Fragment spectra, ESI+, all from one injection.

MsmsSpectrum(spectrumId=1, precMz=701.5118, peakList=[(575.5007,100,"C37H67O4+"),(577.5178,91,"C37H69O4+"),(573.4905,45),(576.5078,43,"C37H68O4+•"),(578.5189,23),(183.0423,18),(239.2358,17,"C16H31O+"),(313.2712,17,"C19H37O3+"),(337.2726,17,"C21H37O3+"),(109.0993,11)])
Interpretation: [M+H]+ of C39H73O8P; a weak lead is CCCCCC=CCC=CCCCCCCCC(=O)OCC(COP(=O)(O)OCC)OC(=O)CCCCCCCCCCCCCCC or something close to it. Likely class: Glycerophospholipids. Estimated probability 0.52. tR 649 s.
Candidates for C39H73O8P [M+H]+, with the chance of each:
1-palmitoyl-2-linoleoyl-glycero-3-phosphoethanol, CCCCCC=CCC=CCCCCCCCC(=O)OC(COC(=O)CCCCCCCCCCCCCCC)COP(=O)(O)OCC, p=30%
CCCCCC=CCC=CCCCCCCCC(=O)OCC(COP(=O)(O)OCC)OC(=O)CCCCCCCCCCCCCCC, p=14%
CCCCCC=CCCCCCCCC(=O)OCC(COP(=O)(O)OCC)OC(=O)CCCCCCCC=CCCCCCCCCC, p=6%
CCCCCCCC=CCCCCCCCC(=O)OCC(COP(=O)(O)OCC)OC(=O)CCCCCCCC=CCCCCCCC, p=5%
other, p=45%

MsmsSpectrum(spectrumId=2, precMz=725.5117, peakList=[(148.9960,100,"C2H7NaO4P+"),(599.5022,87,"C37H68NaO4+"),(723.4943,63),(597.4880,47),(601.5215,45),(600.5043,43),(603.5328,42,"C37H72NaO4+"),(598.4899,34),(725.5108,26,"C39H75NaO8P+ precursor"),(602.5213,22)])
Interpretation: Likely formula C39H75O8P ([M+Na]+, ion C39H75NaO8P+). Likely class: Glycerophospholipids. Estimated probability 0.92. tR 596 s.
Candidates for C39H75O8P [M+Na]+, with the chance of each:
1-palmitoyl-2-oleoyl-glycero-3-phosphoethanol, CCCCCCCCC=CCCCCCCCC(=O)OC(COC(=O)CCCCCCCCCCCCCCC)COP(=O)(O)OCC, p=30%
CCCCCCCCC=CCCCCCCCC(=O)OCC(COP(=O)(O)OCC)OC(=O)CCCCCCCCCCCCCCC, p=11%
other, p=59%

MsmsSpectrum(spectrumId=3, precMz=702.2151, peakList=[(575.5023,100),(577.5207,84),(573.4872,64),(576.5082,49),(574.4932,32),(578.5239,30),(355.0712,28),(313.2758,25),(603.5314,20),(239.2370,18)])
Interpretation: Likely siloxane background ion. This scan alone may not settle the call. Estimated probability 0.93. tR 602 s.

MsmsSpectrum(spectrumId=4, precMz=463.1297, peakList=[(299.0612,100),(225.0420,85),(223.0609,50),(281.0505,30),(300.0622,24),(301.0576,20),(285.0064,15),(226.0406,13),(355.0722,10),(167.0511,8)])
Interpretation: Unknown. tR 496 s.

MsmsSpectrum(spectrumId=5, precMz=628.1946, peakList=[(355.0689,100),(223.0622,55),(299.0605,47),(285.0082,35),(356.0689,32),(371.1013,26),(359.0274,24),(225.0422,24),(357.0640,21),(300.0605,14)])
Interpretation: Likely siloxane background ion. Estimated probability 0.95. tR 570 s.

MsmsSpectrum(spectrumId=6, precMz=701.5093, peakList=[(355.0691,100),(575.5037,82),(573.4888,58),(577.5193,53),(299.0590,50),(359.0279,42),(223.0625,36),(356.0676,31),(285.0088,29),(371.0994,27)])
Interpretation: Ion formula probably C39H74O8P+. tR 600 s.

MsmsSpectrum(spectrumId=7, precMz=701.5096, peakList=[(575.5027,100,"C37H67O4+"),(573.4872,79,"C37H65O4+"),(576.5060,52,"C37H68O4+•"),(574.4893,30),(577.5170,30,"C37H69O4+"),(601.5193,25,"C39H69O4+"),(183.0410,21,"C5H12O5P+"),(603.5313,20,"C39H71O4+"),(239.2375,19,"C16H31O+"),(313.2700,18)])
Interpretation: [M+H]+ of C39H73O8P; a weak lead is 1-palmitoyl-2-linoleoyl-glycero-3-phosphoethanol, CCCCCC=CCC=CCCCCCCCC(=O)OC(COC(=O)CCCCCCCCCCCCCCC)COP(=O)(O)OCC or something close to it. Likely class: Glycerophospholipids. Estimated probability 0.54. tR 567 s.
Candidates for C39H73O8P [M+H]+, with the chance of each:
1-palmitoyl-2-linoleoyl-glycero-3-phosphoethanol, CCCCCC=CCC=CCCCCCCCC(=O)OC(COC(=O)CCCCCCCCCCCCCCC)COP(=O)(O)OCC, p=54%
CCCCCC=CCC=CCCCCCCCC(=O)OCC(COP(=O)(O)OCC)OC(=O)CCCCCCCCCCCCCCC, p=13%
CCCCCC=CCC=CCCCCCCCC(=O)OC(COC(=O)C(C)CCCCCCCCCCCCC)COP(=O)(O)OCC, p=3%
other, p=30%

MsmsSpectrum(spectrumId=8, precMz=723.4960, peakList=[(597.4874,100),(148.9950,84),(599.5012,51,"C37H68NaO4+"),(598.4890,45),(723.4914,31,"C39H73NaO8P+ precursor"),(595.4688,24),(721.4793,23),(577.5197,23,"C37H69O4+"),(600.5085,20),(601.5172,17,"C37H70NaO4+")])
Interpretation: Ion formula probably C39H73NaO8P+. This ion alone may not settle the call. Estimated probability 0.72. tR 608 s.

MsmsSpectrum(spectrumId=9, precMz=729.5449, peakList=[(603.5348,100,"C39H71O4+"),(601.5166,56,"C39H69O4+"),(604.5405,33),(602.5253,23,"C39H70O4+•"),(726.5161,22),(600.5070,22,"C39H68O4+•"),(148.9941,21),(339.2898,18,"C21H39O3+"),(578.5264,18),(265.2497,17,"C18H33O+")])
Interpretation: [M+H]+ of C41H77O8P; a weak lead is CCCCCC=CCC=CCCCCCCCC(=O)OC(COC(=O)CCCCCCCCCCCCCCCCC)COP(=O)(O)OCC or something close to it. Estimated probability 0.53. tR 646 s.
Candidates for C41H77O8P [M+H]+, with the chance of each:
CCCCCC=CCC=CCCCCCCCC(=O)OC(COC(=O)CCCCCCCCCCCCCCCCC)COP(=O)(O)OCC, p=53%
other, p=47%

MsmsSpectrum(spectrumId=10, precMz=729.5433, peakList=[(603.5338,100,"C39H71O4+"),(601.5192,45,"C39H69O4+"),(604.5396,42),(600.5042,32),(184.0723,19,"C9H12O4+•"),(148.9976,17),(602.5223,16),(339.2909,12),(265.2525,11,"C18H33O+"),(109.1003,11,"C8H13+")])
Interpretation: [M+H]+ of C41H77O8P; a weak lead is CCCCCC=CCC=CCCCCCCCC(=O)OC(COC(=O)CCCCCCCCCCCCCCCCC)COP(=O)(O)OCC or something close to it. Estimated probability 0.53. tR 618 s.
Candidates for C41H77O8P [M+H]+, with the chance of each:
CCCCCC=CCC=CCCCCCCCC(=O)OC(COC(=O)CCCCCCCCCCCCCCCCC)COP(=O)(O)OCC, p=53%
other, p=47%

MsmsSpectrum(spectrumId=11, precMz=509.5020, peakList=[(254.2467,100,"C16H32NO+"),(282.2776,93,"C18H36NO+"),(226.2153,22,"C14H28NO+"),(271.2727,19,"C16H35N2O+"),(255.2501,17),(310.3097,17,"C20H40NO+"),(283.2828,16),(281.2946,14,"C18H37N2+"),(253.2632,13,"C16H33N2+"),(299.3027,11,"C18H39N2O+")])
Interpretation: [M+H]+ of C32H64N2O2; a weak lead is N-[2-(tetradecanoylamino)ethyl]hexadecanamide, CCCCCCCCCCCCCCCC(=O)NCCNC(=O)CCCCCCCCCCCCC or something close to it. Likely class: Fatty Acyls. Estimated probability 0.50. tR 670 s.
Candidates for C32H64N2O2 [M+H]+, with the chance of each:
N-[2-(tetradecanoylamino)ethyl]hexadecanamide, CCCCCCCCCCCCCCCC(=O)NCCNC(=O)CCCCCCCCCCCCC, p=50%
other, p=50%

MsmsSpectrum(spectrumId=12, precMz=751.5211, peakList=[(148.9957,100,"C2H7NaO4P+"),(623.4991,40),(749.5104,40),(751.5210,37,"C41H77NaO8P+ precursor"),(625.5195,32),(601.5240,16),(624.5049,14),(626.5154,13),(603.5385,12),(629.5470,11,"C39H74NaO4+")])
Interpretation: Likely formula C41H77O8P ([M+Na]+, ion C41H77NaO8P+). Likely class: Glycerophospholipids. Estimated probability 0.76. tR 668 s.
Candidates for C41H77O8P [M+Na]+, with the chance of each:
CCCCCC=CCC=CCCCCCCCC(=O)OC(COC(=O)CCCCCCCCCCCCCCCCC)COP(=O)(O)OCC, p=30%
CCCCCC=CCC=CCCCCCCCCCC(=O)OC(COC(=O)CCCCCCCCCCCCCCC)COP(=O)(O)OCC, p=3%
other, p=67%

MsmsSpectrum(spectrumId=13, precMz=738.5017, peakList=[(601.5170,100),(184.0710,28),(602.5223,17),(598.4908,17),(597.4818,14,"C37H66NaO4+"),(599.4949,12),(738.5051,12,"C39H74NNaO8P+ precursor"),(164.0092,11),(603.5364,9),(575.5007,9)])
Interpretation: Ion formula probably C39H74NNaO8P+. Likely class: Glycerophospholipids. Estimated probability 0.86. tR 591 s.

MsmsSpectrum(spectrumId=14, precMz=723.4954, peakList=[(597.4876,100),(148.9960,53),(598.4908,39),(599.5026,29,"C39H67O4+"),(723.4921,24,"C41H72O8P+ precursor"),(721.4805,18),(577.5209,17,"C37H69O4+"),(601.5184,12,"C39H69O4+"),(595.4715,11),(95.0842,10,"C7H11+")])
Interpretation: Likely formula C41H71O8P ([M+H]+, ion C41H72O8P+). This scan alone may not settle the call. Estimated probability 0.92. tR 639 s.
Candidates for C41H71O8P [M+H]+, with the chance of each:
CCC=CCC=CCC=CCCCCCCCC(=O)OC(COC(=O)CCCCCCCC=CCC=CCCCCC)COP(=O)(O)OCC, p=42%
other, p=58%

MsmsSpectrum(spectrumId=15, precMz=699.4978, peakList=[(575.5038,100,"C37H67O4+"),(573.4864,66,"C37H65O4+"),(577.5202,53,"C37H69O4+"),(599.4996,45,"C39H67O4+"),(576.5082,37),(574.4889,24),(600.5039,22),(109.0992,21),(601.5194,16,"C39H69O4+"),(239.2352,16,"C16H31O+")])
Interpretation: [M+H]+ of C39H71O8P; a weak lead is CCC=CCC=CCC=CCCCCCCCC(=O)OC(COC(=O)CCCCCCCCCCCCCCC)COP(=O)(O)OCC or something close to it. Likely class: Glycerophospholipids. This scan alone may not settle the call. Estimated probability 0.60. tR 602 s.
Candidates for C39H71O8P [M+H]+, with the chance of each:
CCC=CCC=CCC=CCCCCCCCC(=O)OC(COC(=O)CCCCCCCCCCCCCCC)COP(=O)(O)OCC, p=60%
other, p=40%

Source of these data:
MS platform: maXis
Run details: run type: blank; method: C18 reverse phase UHPLC, maXis Impact HD, ESI positive, LC-MS/MS
Title: GFOP - Food - Italy - Italy plate1
Repository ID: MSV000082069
